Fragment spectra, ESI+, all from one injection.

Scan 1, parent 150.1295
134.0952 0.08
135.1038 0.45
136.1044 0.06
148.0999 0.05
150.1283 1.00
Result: Tentative composition C10H16N+. This scan alone may not settle the call. Elutes at 132 s.
Peak assignments: 150.1283 C10H16N+ precursor; 134.0952 C9H12N+ (CH4 lost)

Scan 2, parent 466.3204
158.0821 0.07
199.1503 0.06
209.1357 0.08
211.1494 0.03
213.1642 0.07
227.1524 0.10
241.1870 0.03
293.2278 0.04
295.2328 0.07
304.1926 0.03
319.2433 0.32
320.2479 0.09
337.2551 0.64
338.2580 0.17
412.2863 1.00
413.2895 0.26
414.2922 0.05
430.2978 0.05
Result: Tentatively glycocholic acid, CC(CCC(=O)NCC(=O)O)C1CCC2C3C(O)CC4CC(O)CCC4(C)C3CC(O)C12C (C26H43NO6, [M+H]+). Class: Steroids and steroid derivatives. Elutes at 155 s.
Possible structures for C26H43NO6 [M+H]+ (probability): glycocholic acid, CC(CCC(=O)NCC(=O)O)C1CCC2C3C(O)CC4CC(O)CCC4(C)C3CC(O)C12C: 57%; CC(CCC(=O)NCC(=O)O)C1CCC2C3(O)CCC4CC(O)CCC4(C)C3CC(O)C12C: 6%; something else: 37%
Peak assignments: 430.2978 C26H40NO4+ (2 H2O lost); 412.2863 C26H38NO3+ (3 H2O lost); 337.2551 C24H33O+; 319.2433 C24H31+; 213.1642 C16H21+; 209.1357 C16H17+; 199.1503 C15H19+; 158.0821 C7H12NO3+

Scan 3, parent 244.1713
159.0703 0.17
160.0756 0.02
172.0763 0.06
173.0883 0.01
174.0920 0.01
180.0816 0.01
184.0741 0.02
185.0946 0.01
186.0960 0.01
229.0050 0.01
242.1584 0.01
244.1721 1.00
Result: [M+H]+ of C16H21NO, probably HHQ, CCCCCCCc1cc(=O)c2ccccc2[nH]1. This scan alone may not settle the call. Elutes at 167 s.
Possible structures for C16H21NO [M+H]+ (probability): HHQ, CCCCCCCc1cc(=O)c2ccccc2[nH]1: 78%; something else: 22%
Peak assignments: 244.1721 C16H22NO+ precursor; 174.0920 C11H12NO+ (C5H10 lost); 172.0763 C11H10NO+ (C5H12 lost)

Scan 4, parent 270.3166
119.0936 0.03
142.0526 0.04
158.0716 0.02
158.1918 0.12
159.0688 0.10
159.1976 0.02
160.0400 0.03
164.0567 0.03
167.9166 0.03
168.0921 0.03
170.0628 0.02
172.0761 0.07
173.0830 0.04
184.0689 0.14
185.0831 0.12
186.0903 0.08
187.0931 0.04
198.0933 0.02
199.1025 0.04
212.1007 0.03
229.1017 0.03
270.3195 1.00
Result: The ion is C18H40N+. This scan alone may not settle the call. Elutes at 181 s.

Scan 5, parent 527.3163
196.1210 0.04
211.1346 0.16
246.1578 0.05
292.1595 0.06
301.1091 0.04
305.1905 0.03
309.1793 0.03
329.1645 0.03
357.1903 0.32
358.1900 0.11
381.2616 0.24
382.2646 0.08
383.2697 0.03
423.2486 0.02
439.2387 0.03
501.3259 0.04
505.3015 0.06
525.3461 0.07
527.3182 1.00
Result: Likely Rha-C10-C10, CCCCCCCC(CC(=O)O)OC(=O)CC(CCCCCCC)OC1OC(C)C(O)C(O)C1O or a close isomer (C26H48O9, [M+Na]+). Class: Fatty Acyls. Elutes at 212 s.
Possible structures for C26H48O9 [M+Na]+ (probability): Rha-C10-C10, CCCCCCCC(CC(=O)O)OC(=O)CC(CCCCCCC)OC1OC(C)C(O)C(O)C1O: 76%; something else: 24%
Peak assignments: 527.3182 C26H48NaO9+ precursor; 381.2616 C20H38NaO5+; 329.1645 C16H25O7+; 211.1346 C12H19O3+

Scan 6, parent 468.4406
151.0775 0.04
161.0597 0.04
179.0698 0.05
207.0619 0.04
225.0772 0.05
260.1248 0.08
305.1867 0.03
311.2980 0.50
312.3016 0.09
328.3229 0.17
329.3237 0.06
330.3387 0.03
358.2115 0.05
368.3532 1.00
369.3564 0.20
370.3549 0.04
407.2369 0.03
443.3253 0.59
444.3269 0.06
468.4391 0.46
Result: Likely CCCCCCCCCCCCCCCCCC(=O)OCCN1C(C)(C)CC(O)CC1(C)C or a close isomer (C29H57NO3, [M+H]+). Elutes at 222 s.
Possible structures for C29H57NO3 [M+H]+ (probability): CCCCCCCCCCCCCCCCCC(=O)OCCN1C(C)(C)CC(O)CC1(C)C: 72%; something else: 28%
Peak assignments: 468.4391 C29H58NO3+ precursor; 368.3532 C23H46NO2+; 328.3229 C20H42NO2+; 311.2980 C20H39O2+

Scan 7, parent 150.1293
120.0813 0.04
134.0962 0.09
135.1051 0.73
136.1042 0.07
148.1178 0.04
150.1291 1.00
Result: Tentative composition C10H16N+. Elutes at 226 s.
Peak assignments: 150.1291 C10H16N+ precursor; 134.0962 C9H12N+ (CH4 lost); 120.0813 C8H10N+ (C2H6 lost)

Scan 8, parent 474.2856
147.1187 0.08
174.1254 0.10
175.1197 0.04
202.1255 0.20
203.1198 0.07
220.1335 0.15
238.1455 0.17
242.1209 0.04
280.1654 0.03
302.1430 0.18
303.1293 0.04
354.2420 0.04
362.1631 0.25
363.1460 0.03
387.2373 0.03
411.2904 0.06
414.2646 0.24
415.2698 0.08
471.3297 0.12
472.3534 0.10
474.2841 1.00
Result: Tentative composition C25H41NNaO6+. Elutes at 234 s.
Peak assignments: 474.2841 C25H41NNaO6+ precursor; 414.2646 C23H37NNaO4+ (C2H4O2 lost); 362.1631 C17H25NNaO6+; 242.1209 C15H16NO2+; 238.1455 C13H20NO3+; 202.1255 C13H16NO+; 174.1254 C10H17NNa+; 147.1187 C11H15+

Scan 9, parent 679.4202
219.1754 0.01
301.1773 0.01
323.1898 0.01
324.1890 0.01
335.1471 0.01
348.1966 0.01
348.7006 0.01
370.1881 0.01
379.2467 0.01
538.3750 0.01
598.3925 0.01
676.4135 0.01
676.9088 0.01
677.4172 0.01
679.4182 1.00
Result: C39H60NaO8+; most likely C39H60O8 as [M+Na]+. No structure assigned. Another ion of the same compound would help confirm this. Elutes at 244 s.
Peak assignments: 679.4182 C39H60NaO8+ precursor; 323.1898 C18H27O5+; 301.1773 C17H26NaO3+

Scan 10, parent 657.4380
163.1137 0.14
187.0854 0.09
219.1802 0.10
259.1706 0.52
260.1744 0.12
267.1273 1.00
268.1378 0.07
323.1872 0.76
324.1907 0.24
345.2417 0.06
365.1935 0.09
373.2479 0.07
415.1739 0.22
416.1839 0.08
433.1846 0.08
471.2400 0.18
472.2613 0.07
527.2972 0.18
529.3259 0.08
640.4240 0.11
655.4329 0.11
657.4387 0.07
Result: C39H61O8+; most likely C39H60O8 as [M+H]+. No structure assigned. Elutes at 249 s.
Possible structures for C39H60O8 [M+H]+ (probability): CC(C)(C)c1cc(CCC(=O)OCC(CO)(CO)COC(=O)CCc2cc(C(C)(C)C)c(O)c(C(C)(C)C)c2)cc(C(C)(C)C)c1O: 45%; CC(C)(C)c1cc(CCC(=O)OCC(C)(COC(=O)CCc2cc(C(C)(C)C)c(O)c(C(C)(C)C)c2)C(O)O)cc(C(C)(C)C)c1O: 6%; CC(C)(C)c1cc(CCC(=O)OCOCCCOCOC(=O)CCc2cc(C(C)(C)C)c(O)c(C(C)(C)C)c2)cc(C(C)(C)C)c1O: 4%; something else: 45%
Peak assignments: 527.2972 C31H43O7+; 471.2400 C27H35O7+; 433.1846 C23H29O8+; 415.1739 C23H27O7+; 365.1935 C20H29O6+; 345.2417 C22H33O3+; 323.1872 C18H27O5+; 259.1706 C17H23O2+; 163.1137 C11H15O+

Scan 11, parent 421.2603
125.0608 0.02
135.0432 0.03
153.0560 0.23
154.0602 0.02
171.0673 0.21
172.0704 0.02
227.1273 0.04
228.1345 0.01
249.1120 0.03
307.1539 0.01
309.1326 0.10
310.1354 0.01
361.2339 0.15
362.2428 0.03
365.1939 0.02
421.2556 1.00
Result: C22H38NaO6+; most likely C22H38O6 as [M+Na]+. No structure assigned. Elutes at 255 s.
Peak assignments: 421.2556 C22H38NaO6+ precursor; 365.1939 C18H30NaO6+ (C4H8 lost); 361.2339 C20H34NaO4+ (C2H4O2 lost); 309.1326 C14H22NaO6+; 249.1120 C12H18NaO4+; 171.0673 C8H11O4+; 153.0560 C8H9O3+; 125.0608 C7H9O2+

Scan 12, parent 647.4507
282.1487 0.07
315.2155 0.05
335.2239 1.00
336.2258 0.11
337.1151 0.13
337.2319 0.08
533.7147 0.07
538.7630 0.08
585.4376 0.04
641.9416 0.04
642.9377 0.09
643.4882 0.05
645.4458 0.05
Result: Tentative composition C36H64NaO8+. Elutes at 262 s.

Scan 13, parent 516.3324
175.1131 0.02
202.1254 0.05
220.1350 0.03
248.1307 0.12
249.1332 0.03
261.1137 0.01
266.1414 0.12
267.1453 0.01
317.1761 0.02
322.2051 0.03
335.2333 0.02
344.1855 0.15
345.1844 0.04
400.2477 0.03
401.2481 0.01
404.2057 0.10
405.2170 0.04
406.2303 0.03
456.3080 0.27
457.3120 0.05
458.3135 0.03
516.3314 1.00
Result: C28H47NNaO6+; most likely C28H47NO6 as [M+Na]+. No structure assigned. This scan alone may not settle the call. Elutes at 266 s.
Peak assignments: 516.3314 C28H47NNaO6+ precursor; 456.3080 C26H43NNaO4+ (C2H4O2 lost); 404.2057 C20H31NNaO6+; 400.2477 C22H35NNaO4+; 344.1855 C18H27NNaO4+; 335.2333 C22H32NaO+; 322.2051 C18H28NO4+; 266.1414 C14H20NO4+; 248.1307 C14H18NO3+; 220.1350 C13H18NO2+; 202.1254 C13H16NO+; 175.1131 C12H15O+

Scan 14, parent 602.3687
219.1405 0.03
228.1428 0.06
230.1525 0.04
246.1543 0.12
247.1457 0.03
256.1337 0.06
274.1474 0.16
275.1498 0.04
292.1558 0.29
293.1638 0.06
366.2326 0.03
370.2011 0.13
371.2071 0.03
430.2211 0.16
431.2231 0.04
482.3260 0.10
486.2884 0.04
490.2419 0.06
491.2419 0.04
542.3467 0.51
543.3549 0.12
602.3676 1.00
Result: Tentative composition C32H53NNaO8+. Elutes at 267 s.
Peak assignments: 602.3676 C32H53NNaO8+ precursor; 542.3467 C30H49NNaO6+ (C2H4O2 lost); 490.2419 C24H37NNaO8+; 486.2884 C26H41NNaO6+; 430.2211 C22H33NNaO6+; 370.2011 C20H29NNaO4+; 366.2326 C20H32NO5+; 274.1474 C16H20NO3+; 219.1405 C14H19O2+

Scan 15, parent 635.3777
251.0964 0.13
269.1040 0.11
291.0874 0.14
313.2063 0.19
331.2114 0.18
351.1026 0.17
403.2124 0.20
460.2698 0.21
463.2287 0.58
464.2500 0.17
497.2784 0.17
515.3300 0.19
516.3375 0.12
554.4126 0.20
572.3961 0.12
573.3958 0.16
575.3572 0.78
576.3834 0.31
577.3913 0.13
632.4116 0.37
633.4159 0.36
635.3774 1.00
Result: C33H56NaO10+; most likely C33H56O10 as [M+Na]+. No structure assigned. Elutes at 274 s.
Peak assignments: 635.3774 C33H56NaO10+ precursor; 575.3572 C31H52NaO8+ (C2H4O2 lost); 515.3300 C27H47O9+; 463.2287 C23H36NaO8+; 403.2124 C21H32NaO6+; 351.1026 C15H20NaO8+

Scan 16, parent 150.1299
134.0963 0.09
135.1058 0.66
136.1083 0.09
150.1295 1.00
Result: Tentative composition C10H16N+. This scan alone may not settle the call. Elutes at 277 s.
Peak assignments: 150.1295 C10H16N+ precursor; 134.0963 C9H12N+ (CH4 lost)

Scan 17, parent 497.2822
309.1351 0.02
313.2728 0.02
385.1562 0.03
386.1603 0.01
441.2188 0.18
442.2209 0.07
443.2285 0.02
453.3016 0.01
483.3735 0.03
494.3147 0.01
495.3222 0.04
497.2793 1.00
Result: Tentatively bis(2,4-ditert-butylphenyl) hydrogen phosphate, CC(C)(C)c1ccc(OP(=O)(O)Oc2ccc(C(C)(C)C)cc2C(C)(C)C)c(C(C)(C)C)c1 (C28H43O4P, [M+Na]+). Another ion of the same compound would help confirm this. Elutes at 278 s.
Peak assignments: 497.2793 C28H43NaO4P+ precursor; 441.2188 C24H35NaO4P+ (C4H8 lost); 385.1562 C20H27NaO4P+

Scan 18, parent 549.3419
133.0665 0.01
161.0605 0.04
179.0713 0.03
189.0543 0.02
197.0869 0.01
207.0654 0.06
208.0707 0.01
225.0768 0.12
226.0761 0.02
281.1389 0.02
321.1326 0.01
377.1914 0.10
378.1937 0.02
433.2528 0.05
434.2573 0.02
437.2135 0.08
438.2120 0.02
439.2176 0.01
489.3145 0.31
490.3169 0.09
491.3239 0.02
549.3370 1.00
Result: C29H50NaO8+; most likely C29H50O8 as [M+Na]+. No structure assigned. Elutes at 294 s.

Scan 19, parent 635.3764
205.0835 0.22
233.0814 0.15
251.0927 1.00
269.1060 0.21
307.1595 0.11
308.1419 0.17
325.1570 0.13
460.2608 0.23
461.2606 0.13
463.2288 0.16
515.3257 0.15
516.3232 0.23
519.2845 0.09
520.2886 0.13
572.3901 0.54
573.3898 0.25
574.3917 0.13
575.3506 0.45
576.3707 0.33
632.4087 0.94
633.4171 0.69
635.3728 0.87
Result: C33H56NaO10+; most likely C33H56O10 as [M+Na]+. No structure assigned. Elutes at 294 s.
Peak assignments: 635.3728 C33H56NaO10+ precursor; 463.2288 C23H36NaO8+; 269.1060 C13H17O6+; 205.0835 C10H14NaO3+

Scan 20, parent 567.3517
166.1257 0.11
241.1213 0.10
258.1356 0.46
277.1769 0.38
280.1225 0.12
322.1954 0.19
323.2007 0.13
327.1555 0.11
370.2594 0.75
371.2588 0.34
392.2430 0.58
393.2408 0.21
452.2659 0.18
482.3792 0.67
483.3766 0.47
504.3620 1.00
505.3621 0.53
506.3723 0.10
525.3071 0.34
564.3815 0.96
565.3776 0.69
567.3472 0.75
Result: Tentative composition C29H52NaO9+. Another ion of the same compound would help confirm this. Elutes at 295 s.

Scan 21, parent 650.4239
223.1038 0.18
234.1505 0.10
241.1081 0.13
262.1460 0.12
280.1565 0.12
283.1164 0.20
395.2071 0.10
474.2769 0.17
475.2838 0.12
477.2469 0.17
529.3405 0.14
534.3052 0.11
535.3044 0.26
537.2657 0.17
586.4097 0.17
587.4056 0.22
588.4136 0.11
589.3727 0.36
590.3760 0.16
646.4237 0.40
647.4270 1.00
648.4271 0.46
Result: Tentative composition C34H61NNaO9+. This scan alone may not settle the call. Elutes at 303 s.
Peak assignments: 589.3727 C32H54NaO8+ (C2H7NO lost); 586.4097 C33H57NNaO6+ (CH2O2 + H2O lost); 534.3052 C27H45NNaO8+; 477.2469 C24H38NaO8+; 474.2769 C23H40NO9+; 262.1460 C15H20NO3+; 234.1505 C14H20NO2+

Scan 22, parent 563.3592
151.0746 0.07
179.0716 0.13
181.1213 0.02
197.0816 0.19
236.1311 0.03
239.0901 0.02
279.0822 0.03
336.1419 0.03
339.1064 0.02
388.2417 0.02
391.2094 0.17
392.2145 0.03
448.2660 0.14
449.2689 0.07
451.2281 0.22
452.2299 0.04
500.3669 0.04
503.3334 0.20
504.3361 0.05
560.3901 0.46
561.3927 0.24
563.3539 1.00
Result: C30H52NaO8+; most likely C30H52O8 as [M+Na]+. No structure assigned. Elutes at 305 s.
Peak assignments: 563.3539 C30H52NaO8+ precursor; 503.3334 C28H48NaO6+ (C2H4O2 lost); 451.2281 C22H36NaO8+; 391.2094 C20H32NaO6+; 339.1064 C14H20NaO8+; 179.0716 C10H11O3+

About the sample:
Mass spectrometer: micrOTOF-Q II
Run type: blank
Title: Tomato Plant 3D Swabs with controls
Accession: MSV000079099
